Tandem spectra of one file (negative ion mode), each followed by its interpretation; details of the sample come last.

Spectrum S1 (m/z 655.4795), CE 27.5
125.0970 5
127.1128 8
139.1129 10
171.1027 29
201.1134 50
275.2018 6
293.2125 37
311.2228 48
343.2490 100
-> Ranked ion formulas (unconfirmed): C37H67O9- (95% of fragment height). Under C37H67O9-: fragment formulas: 343.2490 C19H35O5-, 311.2228 C18H31O4-, 293.2125 C18H29O3-, 275.2018 C18H27O2-, 201.1134 C10H17O4-, 171.1027 C9H15O3-, 139.1129 C9H15O-, 127.1128 C8H15O-, 125.0970 C8H13O-.

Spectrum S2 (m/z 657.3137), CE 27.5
55.0187 1 C3H3O-
57.0344 4 C3H5O-
59.0139 20 C2H3O2-
71.0138 28 C3H3O2-
72.9929 4 C2HO3-
75.0086 24 C2H3O3-
83.0138 2 C4H3O2-
85.0295 30 C4H5O2-
87.0088 8 C3H3O3-
89.0243 10 C3H5O3-
95.0136 4 C5H3O2-
97.0296 1 C5H5O2-
99.0087 7 C4H3O3-
101.0243 10 C4H5O3-
113.0245 30 C5H5O3-
115.0036 2 C4H3O4-
119.0348 4 C4H7O4-
175.0247 3 C6H7O6-
319.2212 3
657.3130 100 C32H49O14- (precursor)
-> Likely formula C32H50O14 ([M-H]-, ion C32H49O14-).

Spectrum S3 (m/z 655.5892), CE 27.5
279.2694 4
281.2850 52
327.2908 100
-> Possibly a dimer of the ion at 327.2908. Ranked ion formulas (unconfirmed): C40H79O6- (83% of fragment height). Under C40H79O6-: main product ions: 327.2908 C20H39O3-, 281.2850 C19H37O-, 279.2694 C19H35O-.

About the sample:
Source given for the study: Zea mays
Mass spectrometer: Q Exactive
Study: Reference metabolome of Zea mays, several tissues, redundant spectra removed
